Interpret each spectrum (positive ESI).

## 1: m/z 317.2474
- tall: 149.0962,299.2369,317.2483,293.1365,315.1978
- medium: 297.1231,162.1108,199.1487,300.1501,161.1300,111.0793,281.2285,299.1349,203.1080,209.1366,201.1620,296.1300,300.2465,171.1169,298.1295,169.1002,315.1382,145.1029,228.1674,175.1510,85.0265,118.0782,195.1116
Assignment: Composition C21H33O2+; not identified further. Elutes at 280 s.

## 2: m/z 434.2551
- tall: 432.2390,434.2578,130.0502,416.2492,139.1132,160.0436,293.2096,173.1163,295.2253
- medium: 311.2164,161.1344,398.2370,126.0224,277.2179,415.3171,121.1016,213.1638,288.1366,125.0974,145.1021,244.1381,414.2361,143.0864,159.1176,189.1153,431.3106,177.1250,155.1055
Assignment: Low-mass fragments fit 139.1132 C9H15O+, 125.0974 C8H13O+, 121.1016 C9H13+. Tentative formulas, best first: C21H40NO6S+ (91% of fragment height). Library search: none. Elutes at 276 s.

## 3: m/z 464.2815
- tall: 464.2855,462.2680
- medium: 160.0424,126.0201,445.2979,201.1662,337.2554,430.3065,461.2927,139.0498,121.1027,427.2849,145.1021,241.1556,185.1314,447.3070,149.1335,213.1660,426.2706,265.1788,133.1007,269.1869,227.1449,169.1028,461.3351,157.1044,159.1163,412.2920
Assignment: Composition C26H42NO4S+; not identified further. This scan alone may not settle the call. Elutes at 272 s.
Fragment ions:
- m/z 121.1027 C9H13+
- m/z 133.1007 C10H13+
- m/z 145.1021 C11H13+
- m/z 149.1335 C11H17+
- m/z 157.1044 C9H17S+
- m/z 159.1163 C12H15+
- m/z 160.0424 C6H10NO2S+
- m/z 185.1314 C14H17+
- m/z 201.1662 C12H25S+
- m/z 213.1660 C13H25S+
- m/z 265.1788 C16H25O3+
- m/z 269.1869 C19H25O+
- m/z 426.2706 C23H40NO4S+
- m/z 464.2855 precursor

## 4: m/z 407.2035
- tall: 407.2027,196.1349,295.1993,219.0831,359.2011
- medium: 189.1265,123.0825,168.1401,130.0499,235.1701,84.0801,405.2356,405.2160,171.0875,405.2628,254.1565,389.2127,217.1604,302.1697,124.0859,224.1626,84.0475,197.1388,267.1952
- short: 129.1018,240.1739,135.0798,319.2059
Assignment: C18H35N2O4S2+; most likely C18H34N2O4S2 as [M+H]+. No structure assigned. Class: Carboxylic acids and derivatives. This scan alone may not settle the call. Elutes at 264 s.
Structure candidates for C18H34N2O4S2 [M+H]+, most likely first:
- CSCCC(CCCCC(=O)NCCCCC(NC(C)=O)C(=O)O)SC (in silico) (0.10)
- something else (0.90)
Fragment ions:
- m/z 84.0801 C5H10N+
- m/z 129.1018 C6H13N2O+
- m/z 130.0499 C5H8NO3+
- m/z 135.0798 C9H11O+
- m/z 189.1265 C13H17O+
- m/z 196.1349 C11H18NO2+
- m/z 219.0831 C13H15OS+
- m/z 224.1626 C13H22NO2+
- m/z 240.1739 C17H22N+
- m/z 254.1565 C14H24NOS+
- m/z 267.1952 C16H27O3+
- m/z 295.1993 C16H27N2O3+
- m/z 319.2059 C15H31N2O3S+
- m/z 359.2011 C17H31N2O4S+
- m/z 407.2027 precursor

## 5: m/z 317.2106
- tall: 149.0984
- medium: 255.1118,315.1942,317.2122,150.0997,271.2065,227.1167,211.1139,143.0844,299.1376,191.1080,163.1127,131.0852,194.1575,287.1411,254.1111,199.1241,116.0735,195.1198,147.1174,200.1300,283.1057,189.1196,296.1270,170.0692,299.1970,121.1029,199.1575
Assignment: Best ion formula, uncertain: C20H29O3+. Some main peaks are unassigned, so the spectrum may be mixed. Elutes at 273 s.

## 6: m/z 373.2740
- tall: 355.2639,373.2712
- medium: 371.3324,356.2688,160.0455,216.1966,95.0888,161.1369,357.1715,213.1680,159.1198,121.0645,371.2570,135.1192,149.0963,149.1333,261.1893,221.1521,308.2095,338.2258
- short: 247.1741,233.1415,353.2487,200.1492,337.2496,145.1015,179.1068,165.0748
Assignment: Composition C24H37O3+; not identified further. Elutes at 277 s.

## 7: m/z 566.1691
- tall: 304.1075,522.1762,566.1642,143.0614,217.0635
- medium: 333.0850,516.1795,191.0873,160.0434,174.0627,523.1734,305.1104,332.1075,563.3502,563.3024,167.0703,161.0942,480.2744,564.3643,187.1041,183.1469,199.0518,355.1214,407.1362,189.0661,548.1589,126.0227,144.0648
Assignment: C27H28N5O7S+; most likely C27H27N5O7S as [M+H]+. No structure assigned. This scan alone may not settle the call. Elutes at 275 s.
Fragment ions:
- m/z 126.0227 C2H8NO3S+
- m/z 143.0614 C9H7N2+
- m/z 160.0434 C6H10NO2S+
- m/z 167.0703 C9H11O3+
- m/z 189.0661 C10H9N2O2+
- m/z 522.1762 C26H28N5O5S+
- m/z 548.1589 C27H26N5O6S+
- m/z 566.1642 precursor

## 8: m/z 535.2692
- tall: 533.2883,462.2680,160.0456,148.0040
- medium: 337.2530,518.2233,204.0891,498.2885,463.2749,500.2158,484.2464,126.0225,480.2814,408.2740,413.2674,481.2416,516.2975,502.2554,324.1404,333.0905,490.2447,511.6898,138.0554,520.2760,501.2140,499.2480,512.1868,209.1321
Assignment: Neutral losses: 2 H2O to 499.2480, CH3NO to 490.2447. Formula: undetermined. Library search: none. Elutes at 259 s.

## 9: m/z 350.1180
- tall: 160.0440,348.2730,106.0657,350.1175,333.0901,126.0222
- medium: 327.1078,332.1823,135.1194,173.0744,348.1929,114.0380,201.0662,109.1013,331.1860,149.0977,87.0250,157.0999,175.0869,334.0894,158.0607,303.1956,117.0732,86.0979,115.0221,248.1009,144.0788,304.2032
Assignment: [M+H]+ of C16H19N3O4S; a weak lead is Ampicillin, CC1(C)SC2C(NC(=O)C(N)c3ccccc3)C(=O)N2C1C(=O)O or something close to it. This scan alone may not settle the call. Elutes at 277 s.
Structure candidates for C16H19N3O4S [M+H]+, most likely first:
- Ampicillin, CC1(C)SC2C(NC(=O)C(N)c3ccccc3)C(=O)N2C1C(=O)O (0.41)
- CC1(C)SC(=O)C(NC(=O)C(N)c2ccccc2)=CNC1C(=O)O (0.05)
- CC1(C)SC2C(C(=O)O)N=C(C(N)c3ccccc3)N2C1C(=O)O (0.04)
- CC1(C)SC2(N)C(C(=O)C(N)c3ccccc3)C(=O)N2C1C(=O)O (0.03)
- something else (0.47)
Fragment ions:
- m/z 86.0979 C5H12N+
- m/z 87.0250 C4H7S+
- m/z 106.0657 C7H8N+
- m/z 109.1013 C8H13+
- m/z 114.0380 C5H8NS+
- m/z 115.0221 C5H7OS+
- m/z 117.0732 C6H13S+
- m/z 126.0222 C2H8NO3S+
- m/z 157.0999 C12H13+
- m/z 158.0607 C10H8NO+
- m/z 160.0440 C6H10NO2S+
- m/z 173.0744 C7H13N2OS+
- m/z 175.0869 C10H11N2O+
- m/z 201.0662 C11H9N2O2+
- m/z 248.1009 C12H14N3O3+
- m/z 333.0901 C16H17N2O4S+
- m/z 350.1175 precursor

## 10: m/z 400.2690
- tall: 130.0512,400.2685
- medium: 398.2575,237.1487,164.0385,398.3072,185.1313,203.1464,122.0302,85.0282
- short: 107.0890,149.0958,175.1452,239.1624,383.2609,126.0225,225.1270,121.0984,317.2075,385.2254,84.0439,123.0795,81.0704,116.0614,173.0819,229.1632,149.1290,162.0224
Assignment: Best ion formula, uncertain: C21H38NO6+. Elutes at 273 s.
Fragment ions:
- m/z 81.0704 C6H9+
- m/z 84.0439 C4H6NO+
- m/z 85.0282 C4H5O2+
- m/z 123.0795 C8H11O+
- m/z 130.0512 C5H8NO3+
- m/z 149.0958 C10H13O+
- m/z 173.0819 C8H13O4+
- m/z 185.1313 C14H17+
- m/z 237.1487 C14H21O3+
- m/z 239.1624 C14H23O3+
- m/z 317.2075 C20H29O3+
- m/z 400.2685 precursor

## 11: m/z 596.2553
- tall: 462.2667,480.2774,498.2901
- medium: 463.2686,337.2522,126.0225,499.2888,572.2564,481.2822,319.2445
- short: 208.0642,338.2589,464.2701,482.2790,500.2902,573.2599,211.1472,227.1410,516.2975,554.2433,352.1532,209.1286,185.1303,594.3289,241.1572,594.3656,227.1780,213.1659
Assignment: [M+H]+ of C26H45NO10S2; a weak lead is 3-Sulfocholyltaurine, CC(CCC(=O)NCCS(=O)(=O)O)C1CCC2C3C(O)CC4CC(OS(=O)(=O)O)CCC4(C)C3CC(O)C12C or something close to it. Class: Steroids and steroid derivatives. Elutes at 265 s.
Structure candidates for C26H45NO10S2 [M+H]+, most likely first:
- 3-Sulfocholyltaurine, CC(CCC(=O)NCCS(=O)(=O)O)C1CCC2C3C(O)CC4CC(OS(=O)(=O)O)CCC4(C)C3CC(O)C12C (0.32)
- CC(CCC(=O)NCCS(=O)(=O)O)C1CCC2C3C(OS(=O)(=O)O)CC4CC(O)CCC4(C)C3CC(O)C12C (0.07)
- CC(CCC(=O)NCCS(=O)(=O)O)C1CCC2C3C(OS(=O)(=O)O)C(O)C4CC(O)CCC4(C)C3CCC12C (0.03)
- something else (0.58)
Fragment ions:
- m/z 126.0225 C2H8NO3S+
- m/z 208.0642 C7H14NO4S+
- m/z 211.1472 C16H19+
- m/z 227.1410 C16H19O+
- m/z 498.2901 C26H44NO6S+
- m/z 499.2888 C26H43O9+
- m/z 516.2975 C26H46NO7S+

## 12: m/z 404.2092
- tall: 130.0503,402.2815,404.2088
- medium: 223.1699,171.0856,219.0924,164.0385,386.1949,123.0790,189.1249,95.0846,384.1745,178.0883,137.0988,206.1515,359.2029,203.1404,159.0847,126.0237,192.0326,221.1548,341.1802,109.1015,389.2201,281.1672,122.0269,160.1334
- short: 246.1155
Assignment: Best ion formula, uncertain: C19H34NO6S+. This scan alone may not settle the call. Elutes at 262 s.
Fragment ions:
- m/z 95.0846 C7H11+
- m/z 109.1015 C8H13+
- m/z 122.0269 C3H8NO2S+
- m/z 123.0790 C8H11O+
- m/z 130.0503 C5H8NO3+
- m/z 159.0847 C8H15OS+
- m/z 160.1334 C8H18NO2+
- m/z 164.0385 C5H10NO3S+
- m/z 178.0883 C7H16NO2S+
- m/z 192.0326 C6H10NO4S+
- m/z 223.1699 C14H23O2+
- m/z 246.1155 C11H20NO3S+
- m/z 341.1802 C18H29O4S+
- m/z 404.2088 precursor

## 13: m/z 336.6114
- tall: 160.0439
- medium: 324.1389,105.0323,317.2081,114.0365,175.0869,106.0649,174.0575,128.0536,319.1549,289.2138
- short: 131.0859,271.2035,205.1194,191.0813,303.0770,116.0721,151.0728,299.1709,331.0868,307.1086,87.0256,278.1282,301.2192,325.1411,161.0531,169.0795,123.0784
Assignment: Low-mass fragments fit 131.0859 C10H11+, 116.0721 C5H10NO2+. Formula: undetermined. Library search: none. Elutes at 275 s.

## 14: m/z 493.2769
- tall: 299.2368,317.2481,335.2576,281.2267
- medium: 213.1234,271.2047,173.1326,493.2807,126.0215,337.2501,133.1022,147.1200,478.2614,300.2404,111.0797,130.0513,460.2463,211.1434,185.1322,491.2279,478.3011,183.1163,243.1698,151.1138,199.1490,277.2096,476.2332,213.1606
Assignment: Best ion formula, uncertain: C27H41O8+. Elutes at 277 s.
Fragment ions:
- m/z 111.0797 C7H11O+
- m/z 133.1022 C10H13+
- m/z 173.1326 C13H17+
- m/z 183.1163 C14H15+
- m/z 185.1322 C14H17+
- m/z 199.1490 C15H19+
- m/z 271.2047 C19H27O+
- m/z 281.2267 C21H29+
- m/z 299.2368 C21H31O+
- m/z 317.2481 C21H33O2+
- m/z 335.2576 C21H35O3+
- m/z 337.2501 C24H33O+
- m/z 493.2807 precursor

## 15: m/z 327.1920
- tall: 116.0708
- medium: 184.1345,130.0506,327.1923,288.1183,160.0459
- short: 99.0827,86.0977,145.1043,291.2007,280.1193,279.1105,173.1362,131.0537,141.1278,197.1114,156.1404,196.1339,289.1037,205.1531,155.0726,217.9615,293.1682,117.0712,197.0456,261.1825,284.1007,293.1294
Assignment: C16H27N2O5+; most likely C16H26N2O5 as [M+H]+. No structure assigned. Elutes at 273 s.
Fragment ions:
- m/z 86.0977 C5H12N+
- m/z 116.0708 C5H10NO2+
- m/z 130.0506 C5H8NO3+
- m/z 141.1278 C9H17O+
- m/z 184.1345 C10H18NO2+
- m/z 196.1339 C11H18NO2+
- m/z 197.0456 C9H9O5+
- m/z 197.1114 C6H17N2O5+
- m/z 205.1531 C9H21N2O3+
- m/z 261.1825 C12H25N2O4+
- m/z 327.1923 precursor

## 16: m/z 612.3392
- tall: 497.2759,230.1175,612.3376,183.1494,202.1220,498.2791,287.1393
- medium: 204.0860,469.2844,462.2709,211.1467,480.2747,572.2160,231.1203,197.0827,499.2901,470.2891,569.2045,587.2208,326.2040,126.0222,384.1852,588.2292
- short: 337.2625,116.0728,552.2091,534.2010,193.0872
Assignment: C32H46N5O7+; most likely C32H45N5O7 as [M+H]+. No structure assigned. Elutes at 268 s.
Fragment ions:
- m/z 183.1494 C10H19N2O+
- m/z 193.0872 C11H13O3+
- m/z 202.1220 C13H16NO+
- m/z 211.1467 C16H19+
- m/z 230.1175 C14H16NO2+
- m/z 287.1393 C16H19N2O3+
- m/z 384.1852 C16H26N5O6+
- m/z 497.2759 C27H37N4O5+
- m/z 499.2901 C27H39N4O5+
- m/z 612.3376 precursor

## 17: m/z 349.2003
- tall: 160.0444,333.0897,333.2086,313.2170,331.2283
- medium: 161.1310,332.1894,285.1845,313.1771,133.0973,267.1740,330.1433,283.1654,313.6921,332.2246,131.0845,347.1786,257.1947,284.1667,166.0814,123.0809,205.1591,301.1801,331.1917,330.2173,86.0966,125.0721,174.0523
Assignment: Neutral losses: H2O to 331.1917, 2 H2O to 313.1771, CH2O2 + H2O to 285.1845. Low-mass fragments fit 125.0721 C6H9N2O+, 86.0966 C5H12N+. Often a marker: 86.0966 (leucine or isoleucine immonium); isomers are possible. Formula: undetermined. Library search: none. Elutes at 273 s.

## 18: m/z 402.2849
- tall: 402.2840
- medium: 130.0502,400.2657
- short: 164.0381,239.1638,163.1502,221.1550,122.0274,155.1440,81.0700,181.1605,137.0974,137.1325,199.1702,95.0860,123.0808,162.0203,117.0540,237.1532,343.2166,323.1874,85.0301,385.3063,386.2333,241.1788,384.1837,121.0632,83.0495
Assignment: C21H40NO6+; most likely C21H39NO6 as [M+H]+. No structure assigned. Elutes at 280 s.
Fragment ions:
- m/z 81.0700 C6H9+
- m/z 83.0495 C5H7O+
- m/z 95.0860 C7H11+
- m/z 117.0540 C5H9O3+
- m/z 121.0632 C8H9O+
- m/z 123.0808 C8H11O+
- m/z 130.0502 C5H8NO3+
- m/z 137.0974 C9H13O+
- m/z 137.1325 C10H17+
- m/z 155.1440 C10H19O+
- m/z 199.1702 C12H23O2+
- m/z 221.1550 C14H21O2+
- m/z 239.1638 C14H23O3+
- m/z 241.1788 C14H25O3+
- m/z 402.2840 precursor

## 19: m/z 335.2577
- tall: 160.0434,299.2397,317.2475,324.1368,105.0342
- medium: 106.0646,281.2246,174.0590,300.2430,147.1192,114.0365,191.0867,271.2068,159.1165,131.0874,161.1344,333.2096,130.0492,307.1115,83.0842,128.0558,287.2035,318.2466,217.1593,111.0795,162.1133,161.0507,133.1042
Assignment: C21H35O3+; most likely C21H34O3 as [M+H]+. No structure assigned. Some main peaks are unassigned, so the spectrum may be mixed. Elutes at 281 s.

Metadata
Organism: Mus musculus
MS platform: maXis
Preparation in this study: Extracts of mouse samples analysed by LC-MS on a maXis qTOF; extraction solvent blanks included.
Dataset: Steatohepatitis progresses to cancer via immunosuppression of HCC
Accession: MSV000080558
